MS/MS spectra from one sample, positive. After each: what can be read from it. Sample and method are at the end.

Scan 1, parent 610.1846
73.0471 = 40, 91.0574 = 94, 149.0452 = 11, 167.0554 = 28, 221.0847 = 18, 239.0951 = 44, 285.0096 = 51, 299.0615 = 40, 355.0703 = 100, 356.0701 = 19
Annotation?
Likely siloxane background ion. Estimated probability 0.95. Observed at 623 s.

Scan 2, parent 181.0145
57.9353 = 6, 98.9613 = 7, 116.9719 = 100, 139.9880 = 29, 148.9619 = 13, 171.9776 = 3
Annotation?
Likely inorganic or metal-containing ion. Estimated probability 0.80. Observed at 614 s.

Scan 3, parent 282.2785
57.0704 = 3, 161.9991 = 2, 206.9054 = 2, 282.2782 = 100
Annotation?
Ion formula probably C18H36NO+. This scan alone may not settle the call. Observed at 613 s.

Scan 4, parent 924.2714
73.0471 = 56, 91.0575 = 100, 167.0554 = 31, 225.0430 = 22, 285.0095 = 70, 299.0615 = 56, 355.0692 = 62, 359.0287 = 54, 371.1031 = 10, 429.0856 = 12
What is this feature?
Likely siloxane background ion. Estimated probability 0.95. Observed at 614 s.

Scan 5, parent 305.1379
71.0856 = 6 = C5H11+, 79.0324 = 6, 165.0189 = 7 = C8H5O4+, 193.0133 = 100 = C9H5O5+, 210.1669 = 6, 234.8449 = 6, 305.1398 = 11 = C17H21O5+ precursor
Best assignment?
Ion formula probably C17H21O5+. This scan alone may not settle the call. Estimated probability 0.84. Observed at 610 s.
Chance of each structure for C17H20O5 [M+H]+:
- 2-ethylhexyl 1,3-dioxo-2-benzofuran-5-carboxylate, CCCCC(CC)COC(=O)c1ccc2c(c1)C(=O)OC2=O (0.19)
- octyl 1,3-dioxo-2-benzofuran-5-carboxylate, CCCCCCCCOC(=O)c1ccc2c(c1)C(=O)OC2=O (0.08)
- octan-3-yl 1,3-dioxo-2-benzofuran-5-carboxylate, CCCCCC(CC)OC(=O)c1ccc2c(c1)C(=O)OC2=O (0.03)
- none of these (0.70)

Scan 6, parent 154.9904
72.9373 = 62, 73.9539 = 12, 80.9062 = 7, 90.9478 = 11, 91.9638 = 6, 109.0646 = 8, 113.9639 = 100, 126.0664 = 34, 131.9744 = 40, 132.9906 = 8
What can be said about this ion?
Likely inorganic or metal-containing ion. Estimated probability 0.80. Observed at 616 s.

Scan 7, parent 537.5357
281.2943 = 25 = C18H37N2+, 282.2787 = 100 = C18H36NO+, 283.2827 = 10, 299.3053 = 20 = C18H39N2O+
What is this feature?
[M+H]+ of C34H68N2O2; a weak lead is N-[2-(hexadecanoylamino)ethyl]hexadecanamide, CCCCCCCCCCCCCCCC(=O)NCCNC(=O)CCCCCCCCCCCCCCC or something close to it. Estimated probability 0.68. Observed at 624 s.
Chance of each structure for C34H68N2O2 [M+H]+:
- N-[2-(hexadecanoylamino)ethyl]hexadecanamide, CCCCCCCCCCCCCCCC(=O)NCCNC(=O)CCCCCCCCCCCCCCC (0.68)
- none of these (0.32)

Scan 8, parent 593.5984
309.3260 = 28 = C20H41N2+, 310.3095 = 100 = C20H40NO+, 311.3130 = 11, 327.3369 = 19 = C20H43N2O+
Annotation?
[M+H]+ of C38H76N2O2; probably CCCCCCCCCCCCCCCCCC(=O)NCCNC(=O)CCCCCCCCCCCCCCCCC or a near isomer. Estimated probability 0.75. Observed at 615 s.
Chance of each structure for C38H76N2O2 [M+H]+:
- CCCCCCCCCCCCCCCCCC(=O)NCCNC(=O)CCCCCCCCCCCCCCCCC (0.75)
- none of these (0.25)

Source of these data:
MS platform: Q Exactive
Run details: method: C18 reversed-phase UHPLC, Q Exactive, LC-MS/MS; run type: blank
Title: ONR - Primary - Standards
Keywords: metabolomics, ONR, SEED, Standards
